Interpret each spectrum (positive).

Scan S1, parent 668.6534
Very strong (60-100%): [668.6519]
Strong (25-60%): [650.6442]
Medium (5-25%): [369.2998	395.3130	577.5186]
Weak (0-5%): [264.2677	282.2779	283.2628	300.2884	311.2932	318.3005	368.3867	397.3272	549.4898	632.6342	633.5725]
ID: Likely formula C42H85NO4 ([M+H]+, ion C42H86NO4+). Observed at 8.7 min.

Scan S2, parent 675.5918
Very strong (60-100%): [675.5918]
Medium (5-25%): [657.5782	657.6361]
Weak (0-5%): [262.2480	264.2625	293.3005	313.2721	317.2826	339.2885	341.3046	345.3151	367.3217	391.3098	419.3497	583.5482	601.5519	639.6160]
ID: Tentative composition C43H79O5+. Observed at 8.7 min.
Peak formulas, by exact mass: 675.5918 C43H79O5+ (precursor) | 657.5782 C43H77O4+ (loss of H2O) | 601.5519 C40H73O3+ (loss of C3H6O2) | 583.5482 C40H71O2+ (loss of C3H8O3) | 419.3497 C27H47O3+ | 367.3217 C23H43O3+ | 345.3151 C24H41O+ | 341.3046 C21H41O3+ | 339.2885 C21H39O3+ | 317.2826 C22H37O+ | 313.2721 C19H37O3+

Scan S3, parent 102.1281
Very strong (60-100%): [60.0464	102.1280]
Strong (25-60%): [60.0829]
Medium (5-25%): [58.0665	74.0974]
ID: Tentative composition C6H16N+. Observed at 8.7 min.

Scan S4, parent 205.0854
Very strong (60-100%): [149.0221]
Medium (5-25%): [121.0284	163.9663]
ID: Likely Monobutyl phthalate, CCCCOC(=O)c1ccccc1C(=O)O or a close isomer (C12H14O4, [M+H-H2O]+). Likely class: Benzene and substituted derivatives. Observed at 8.7 min.
Peak formulas, by exact mass: 149.0221 C8H5O3+ (loss of C4H8) | 121.0284 C7H5O2+ (loss of C5H8O)
Structure candidates for C12H14O4 [M+H-H2O]+, most likely first: 0.39 Monobutyl phthalate, CCCCOC(=O)c1ccccc1C(=O)O | 0.61 not listed

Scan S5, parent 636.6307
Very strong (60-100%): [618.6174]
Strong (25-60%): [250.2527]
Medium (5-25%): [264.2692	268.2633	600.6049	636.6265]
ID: A weak lead: Cer 41:1;O2, C41H81NO3, [M+H]+. Observed at 8.7 min.
Peak formulas, by exact mass: 636.6265 C41H82NO3+ (precursor) | 618.6174 C41H80NO2+ (loss of H2O) | 600.6049 C41H78NO+ (loss of 2 H2O) | 268.2633 C17H34NO+ | 264.2692 C18H34N+ | 250.2527 C17H32N+

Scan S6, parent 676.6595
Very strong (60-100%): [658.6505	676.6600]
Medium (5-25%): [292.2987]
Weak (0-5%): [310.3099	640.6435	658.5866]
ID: A weak lead: Cer 44:2;O2, C44H85NO3, [M+H]+. Observed at 8.8 min.
Peak formulas, by exact mass: 676.6600 C44H86NO3+ (precursor) | 658.6505 C44H84NO2+ (loss of H2O) | 310.3099 C20H40NO+ | 292.2987 C20H38N+

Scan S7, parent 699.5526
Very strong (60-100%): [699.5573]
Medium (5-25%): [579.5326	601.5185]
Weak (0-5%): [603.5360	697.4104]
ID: Tentative composition C42H76NaO6+. Observed at 8.8 min.

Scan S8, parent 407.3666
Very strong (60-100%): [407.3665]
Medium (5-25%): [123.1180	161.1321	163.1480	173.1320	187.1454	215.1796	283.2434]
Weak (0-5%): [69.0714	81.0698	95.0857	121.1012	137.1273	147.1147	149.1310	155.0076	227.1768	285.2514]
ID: Tentative composition C30H47+. Observed at 8.8 min.
Peak formulas, by exact mass: 407.3665 C30H47+ (precursor) | 283.2434 C21H31+ (loss of C9H16) | 215.1796 C16H23+ (loss of C14H24) | 173.1320 C13H17+ | 163.1480 C12H19+ | 161.1321 C12H17+ | 149.1310 C11H17+ | 121.1012 C9H13+ | 95.0857 C7H11+ | 81.0698 C6H9+

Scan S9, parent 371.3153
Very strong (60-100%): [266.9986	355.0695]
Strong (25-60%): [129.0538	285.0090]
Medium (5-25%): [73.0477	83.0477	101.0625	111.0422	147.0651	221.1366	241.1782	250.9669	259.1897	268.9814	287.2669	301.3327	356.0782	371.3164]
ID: Ion formula C22H43O4+; adduct and structure open. Observed at 8.9 min.

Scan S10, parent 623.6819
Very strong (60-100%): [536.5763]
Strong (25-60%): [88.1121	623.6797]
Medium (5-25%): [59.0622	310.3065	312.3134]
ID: Small ions: 88.1121 C5H14N+. Ranked ion formulas (unconfirmed): C41H87N2O+ (score 0.28, explains 65%). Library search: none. Observed at 8.9 min.

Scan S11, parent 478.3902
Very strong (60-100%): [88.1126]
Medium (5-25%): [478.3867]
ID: Tentative composition C29H52NO4+. Likely class: Steroids and steroid derivatives. Observed at 8.9 min.
Peak formulas, by exact mass: 478.3867 C29H52NO4+ (precursor) | 88.1126 C5H14N+

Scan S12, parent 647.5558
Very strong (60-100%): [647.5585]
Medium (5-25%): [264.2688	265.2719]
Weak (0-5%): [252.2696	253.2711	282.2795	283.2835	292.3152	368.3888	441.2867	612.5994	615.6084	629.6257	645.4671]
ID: Ion formula C39H76NaO5+; adduct and structure open. This ion alone may not settle the call. Observed at 8.9 min.

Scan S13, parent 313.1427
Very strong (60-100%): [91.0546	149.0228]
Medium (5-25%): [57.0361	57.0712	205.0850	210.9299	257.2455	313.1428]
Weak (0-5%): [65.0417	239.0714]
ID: Likely Benzyl butyl phthalate, CCCCOC(=O)c1ccccc1C(=O)OCc1ccccc1 or a close isomer (C19H20O4, [M+H]+). Likely class: Benzene and substituted derivatives. Observed at 8.9 min.
Peak formulas, by exact mass: 313.1428 C19H21O4+ (precursor) | 239.0714 C15H11O3+ (loss of C4H10O) | 205.0850 C12H13O3+ (loss of C7H8O) | 149.0228 C8H5O3+ (loss of C11H16O) | 91.0546 C7H7+
Structure candidates for C19H20O4 [M+H]+, most likely first: 0.44 Benzyl butyl phthalate, CCCCOC(=O)c1ccccc1C(=O)OCc1ccccc1 | 0.56 not listed

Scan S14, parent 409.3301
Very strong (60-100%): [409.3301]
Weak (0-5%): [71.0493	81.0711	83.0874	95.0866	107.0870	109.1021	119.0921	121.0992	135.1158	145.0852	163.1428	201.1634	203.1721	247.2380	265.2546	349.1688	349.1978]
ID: Tentative composition C25H45O4+. Observed at 8.9 min.
Peak formulas, by exact mass: 409.3301 C25H45O4+ (precursor) | 201.1634 C15H21+ | 145.0852 C7H13O3+ | 135.1158 C10H15+ | 109.1021 C8H13+ | 95.0866 C7H11+ | 71.0493 C4H7O+

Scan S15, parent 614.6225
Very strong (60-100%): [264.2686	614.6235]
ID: Tentative composition C42H80NO+. Observed at 8.9 min.
Peak formulas, by exact mass: 614.6235 C42H80NO+ (precursor) | 264.2686 C18H34N+

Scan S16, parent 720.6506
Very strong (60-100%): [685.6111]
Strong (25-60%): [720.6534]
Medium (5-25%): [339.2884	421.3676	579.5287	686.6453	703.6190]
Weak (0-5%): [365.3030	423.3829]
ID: Tentative composition C45H86NO5+. Observed at 9.0 min.
Peak formulas, by exact mass: 720.6534 C45H86NO5+ (precursor) | 703.6190 C45H83O5+ (loss of NH3) | 685.6111 C45H81O4+ (loss of H2O + NH3) | 579.5287 C37H71O4+ (loss of C8H15NO) | 423.3829 C27H51O3+ | 421.3676 C27H49O3+ | 365.3030 C23H41O3+ | 339.2884 C21H39O3+

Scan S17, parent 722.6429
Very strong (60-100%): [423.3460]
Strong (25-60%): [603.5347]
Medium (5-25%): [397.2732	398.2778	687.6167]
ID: Ranked ion formulas (unconfirmed): C48H84NO3+ (score 0.51, explains 73%). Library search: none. Observed at 9.0 min.

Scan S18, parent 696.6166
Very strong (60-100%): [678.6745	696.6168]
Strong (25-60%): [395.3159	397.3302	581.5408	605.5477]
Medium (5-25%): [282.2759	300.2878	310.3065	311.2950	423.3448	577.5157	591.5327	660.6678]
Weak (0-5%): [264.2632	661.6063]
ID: Tentative composition C42H82NO6+. Observed at 9.1 min.
Peak formulas, by exact mass: 696.6168 C42H82NO6+ (precursor) | 605.5477 C39H73O4+ (loss of C3H9NO2) | 591.5327 C38H71O4+ (loss of C4H11NO2) | 577.5157 C37H69O4+ (loss of C5H13NO2) | 423.3448 C26H47O4+ | 397.3302 C24H45O4+ | 395.3159 C24H43O4+ | 311.2950 C20H39O2+ | 300.2878 C18H38NO2+

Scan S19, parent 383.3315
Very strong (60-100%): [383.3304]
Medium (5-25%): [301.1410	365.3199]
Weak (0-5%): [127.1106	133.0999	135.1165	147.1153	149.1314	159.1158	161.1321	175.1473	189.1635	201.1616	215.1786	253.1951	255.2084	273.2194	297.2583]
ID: Ion formula C27H43O+; adduct and structure open. Likely class: Steroids and steroid derivatives. Observed at 9.2 min.
Peak formulas, by exact mass: 383.3304 C27H43O+ (precursor) | 365.3199 C27H41+ (loss of H2O) | 297.2583 C22H33+ (loss of C5H10O) | 273.2194 C19H29O+ (loss of C8H14) | 255.2084 C19H27+ (loss of C8H16O) | 253.1951 C19H25+ (loss of C8H18O) | 215.1786 C16H23+ (loss of C11H20O) | 201.1616 C15H21+ (loss of C12H22O) | 189.1635 C14H21+ (loss of C13H22O) | 175.1473 C13H19+ | 161.1321 C12H17+ | 159.1158 C12H15+ | 149.1314 C11H17+ | 147.1153 C11H15+ | 135.1165 C10H15+ | 133.0999 C10H13+ | 127.1106 C8H15O+
Structure candidates, most likely first: 0.30 CC(C)C(=O)CCC(C)C1CCC2C3=CC=C4CCCCC4(C)C3CCC21C as [M+H]+ | 0.14 24-oxocholesterol (LMST01010133), CC(C)C(=O)CCC(C)C1CCC2C3CC=C4CC(O)CCC4(C)C3CCC12C as [M+H-H2O]+ | 0.07 CCCC(=O)CCC(C)C1CCC2C3CC=C4CC(O)CCC4(C)C3CCC12C as [M+H-H2O]+ | 0.49 not listed

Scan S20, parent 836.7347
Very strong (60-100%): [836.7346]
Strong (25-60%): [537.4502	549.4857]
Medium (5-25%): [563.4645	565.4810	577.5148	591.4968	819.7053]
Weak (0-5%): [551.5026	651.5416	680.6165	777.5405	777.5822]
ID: Likely formula C51H94O7 ([M+NH4]+, ion C51H98NO7+). Likely class: Glycerolipids. Observed at 9.2 min.
Peak formulas, by exact mass: 836.7346 C51H98NO7+ (precursor) | 819.7053 C51H95O7+ (loss of NH3) | 680.6165 C42H82NO5+ (loss of C9H16O2) | 591.4968 C37H67O5+ | 577.5148 C37H69O4+ | 565.4810 C35H65O5+ | 563.4645 C35H63O5+ | 551.5026 C35H67O4+ | 549.4857 C35H65O4+ | 537.4502 C33H61O5+

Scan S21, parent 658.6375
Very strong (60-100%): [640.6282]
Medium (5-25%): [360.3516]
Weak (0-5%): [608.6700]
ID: Reads as inorganic or metal-containing ion. Observed at 9.3 min.

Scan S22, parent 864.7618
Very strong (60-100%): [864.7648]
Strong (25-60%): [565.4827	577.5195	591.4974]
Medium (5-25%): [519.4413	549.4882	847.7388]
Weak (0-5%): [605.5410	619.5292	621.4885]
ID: Likely formula C53H98O7 ([M+NH4]+, ion C53H102NO7+). Likely class: Glycerolipids. Observed at 9.6 min.
Peak formulas, by exact mass: 864.7648 C53H102NO7+ (precursor) | 847.7388 C53H99O7+ (loss of NH3) | 619.5292 C39H71O5+ | 591.4974 C37H67O5+ | 577.5195 C37H69O4+ | 565.4827 C35H65O5+ | 549.4882 C35H65O4+ | 519.4413 C33H59O4+

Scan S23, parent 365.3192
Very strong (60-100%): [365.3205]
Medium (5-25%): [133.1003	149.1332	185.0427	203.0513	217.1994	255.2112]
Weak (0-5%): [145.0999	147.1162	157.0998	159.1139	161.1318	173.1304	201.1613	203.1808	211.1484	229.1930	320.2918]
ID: Small ions: 149.1332 C11H17+, 147.1162 C11H15+. No confident formula. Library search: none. Observed at 9.6 min.

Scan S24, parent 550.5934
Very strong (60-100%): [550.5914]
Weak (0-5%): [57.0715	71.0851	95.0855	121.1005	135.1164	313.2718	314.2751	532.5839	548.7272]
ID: Tentative composition C37H76NO+. Observed at 9.6 min.
Peak formulas, by exact mass: 550.5914 C37H76NO+ (precursor) | 532.5839 C37H74N+ (loss of H2O) | 135.1164 C10H15+ | 121.1005 C9H13+ | 95.0855 C7H11+ | 71.0851 C5H11+
Structure candidates for C37H75NO [M+H]+, most likely first: 0.14 19-nitrosoheptatriacontane, CCCCCCCCCCCCCCCCCCC(CCCCCCCCCCCCCCCCCC)N=O | 0.06 heptatriacontanamide, CCCCCCCCCCCCCCCCCCCCCCCCCCCCCCCCCCCCC(N)=O | 0.05 N-hentriacontan-16-yloxy-4-methylpentan-1-imine, CCCCCCCCCCCCCCCC(CCCCCCCCCCCCCCC)ON=CCCC(C)C | 0.75 not listed

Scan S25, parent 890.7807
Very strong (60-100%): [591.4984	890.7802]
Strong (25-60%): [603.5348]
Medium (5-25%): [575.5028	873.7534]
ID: Tentative composition C55H104NO7+. Observed at 9.6 min.
Peak formulas, by exact mass: 890.7802 C55H104NO7+ (precursor) | 873.7534 C55H101O7+ (loss of NH3) | 603.5348 C39H71O4+ | 591.4984 C37H67O5+ | 575.5028 C37H67O4+

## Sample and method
Species: Homo sapiens
Sample metadata: treatment: oleic acid; material: cells; genotype: GCKR P446L variant overexpression; medium: delipidated serum DMEM; strain: Huh7 Lok cell line; time: 24 h; method: QTOF positive mode; dose: 200 uM
Dataset: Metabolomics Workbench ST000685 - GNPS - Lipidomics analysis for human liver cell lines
